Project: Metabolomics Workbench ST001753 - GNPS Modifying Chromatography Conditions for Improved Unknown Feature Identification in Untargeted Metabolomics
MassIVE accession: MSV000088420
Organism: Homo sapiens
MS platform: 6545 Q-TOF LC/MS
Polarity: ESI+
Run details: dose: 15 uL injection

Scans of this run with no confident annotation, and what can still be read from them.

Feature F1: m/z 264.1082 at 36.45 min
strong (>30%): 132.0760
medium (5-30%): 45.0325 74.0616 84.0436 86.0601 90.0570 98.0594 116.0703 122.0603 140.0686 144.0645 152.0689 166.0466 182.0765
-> Best ion formula, uncertain: C10H18NO7+. A better scan would help confirm this.

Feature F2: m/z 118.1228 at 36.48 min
strong (>30%): 44.0501 [C2H6N+ loss of C4H10O] 58.0656 [C3H8N+ loss of C3H8O] 59.0733 72.0807 [C4H10N+ loss of C2H6O] 100.1120 [C6H14N+ loss of H2O]
medium (5-30%): 45.0340 [C2H5O+ loss of C4H11N] 74.0968 [C4H12N+ loss of C2H4O] 118.1223 [precursor]
weak (<5%): 46.0651
-> Likely N,N-Diethylethanolamine, CCN(CC)CCO (C6H15NO, [M+H]+). Likely class: Organonitrogen compounds.
Candidates for C6H15NO [M+H]+, with the chance of each: N,N-Diethylethanolamine, CCN(CC)CCO 0.80; other 0.20

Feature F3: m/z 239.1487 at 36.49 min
strong (>30%): 45.0336 [C2H5O+]
medium (5-30%): 89.0597 [C4H9O2+] 123.9960 133.0840 166.1090
weak (<5%): 43.0171 73.0639 [C4H9O+] 83.0874 91.0523 124.0958 163.1095
-> [M+H]+ of C10H22O6; probably pentaethylene glycol, OCCOCCOCCOCCOCCO or a near isomer. Likely class: Organooxygen compounds.
Candidates for C10H22O6 [M+H]+, with the chance of each: pentaethylene glycol, OCCOCCOCCOCCOCCO 0.37; other 0.63

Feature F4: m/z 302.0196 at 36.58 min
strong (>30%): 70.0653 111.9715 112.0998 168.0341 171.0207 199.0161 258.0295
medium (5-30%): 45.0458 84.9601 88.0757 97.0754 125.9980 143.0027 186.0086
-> Mass differences fit CO2 to 258.0295. Low-mass fragments fit 97.0754 C5H9N2+, 88.0757 C4H10NO+, 70.0653 C4H8N+. Commonly read as 70.0653 (proline immonium), though other structures fit.

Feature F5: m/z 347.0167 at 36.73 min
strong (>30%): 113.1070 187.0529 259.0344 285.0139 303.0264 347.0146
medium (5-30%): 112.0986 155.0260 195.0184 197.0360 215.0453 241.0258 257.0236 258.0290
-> Mass differences fit CO2 to 303.0264. Low-mass fragments fit 113.1070 C6H13N2+.

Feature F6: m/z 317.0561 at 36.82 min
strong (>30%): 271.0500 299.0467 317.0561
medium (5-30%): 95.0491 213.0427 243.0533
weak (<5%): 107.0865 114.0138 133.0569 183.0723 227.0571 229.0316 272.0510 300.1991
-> Mass differences fit CH2O2 to 271.0500. Low-mass fragments fit 95.0491 C6H7O+.

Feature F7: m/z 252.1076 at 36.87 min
strong (>30%): 90.0555 [C3H8NO2+] 97.0287 [C5H5O2+] 102.0548 [C4H8NO2+] 143.0565 188.0898 216.0877
medium (5-30%): 44.0508 56.0501 [C3H6N+] 57.0337 [C3H5O+] 86.0597 [C4H8NO+] 87.0319 122.0604 [C7H8NO+] 168.0658 [C8H10NO3+ loss of CH8O4] 170.0795
-> Ion C9H18NO7+, likely [M+H]+ of C9H17NO7; structure open. Likely class: Carboxylic acids and derivatives.
Candidates for C9H17NO7 [M+H]+, with the chance of each: N-(1-Deoxy-1-fructosyl)alanine, CC(NCC1(O)OC(CO)C(O)C1O)C(=O)O 0.17; N-(1-deoxy-fructopyranos-1-yl)-alanine betaine, CC(NCC1(O)OCC(O)C(O)C1O)C(=O)O 0.11; CC(NCC(=O)C(O)C(O)C(O)CO)C(=O)O 0.06; CC(NC(C=O)C(O)C(O)C(O)CO)C(=O)O 0.04; CC(NC1(CO)OCC(O)C(O)C1O)C(=O)O 0.04; other 0.58

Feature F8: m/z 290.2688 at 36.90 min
strong (>30%): 242.2484 [C15H32NO+ loss of CH4O2] 290.2686 [precursor]
medium (5-30%): 43.0545 [C3H7+] 57.0692 [C4H9+] 58.0655 [C3H8N+] 71.0869 74.0599 [C3H8NO+] 84.0800 [C5H10N+] 88.0752 [C4H10NO+] 118.0840 121.1000 122.0817 [C4H12NO3+] 195.0732 243.2479
-> Tentatively N,N-bis(2-hydroxyethyl)dodecan-1-amine oxide, CCCCCCCCCCCC[N+]([O-])(CCO)CCO or a related isomer (C16H35NO3, [M+H]+). Likely class: Organonitrogen compounds.
Candidates for C16H35NO3 [M+H]+, with the chance of each: N,N-bis(2-hydroxyethyl)dodecan-1-amine oxide, CCCCCCCCCCCC[N+]([O-])(CCO)CCO 0.29; other 0.71
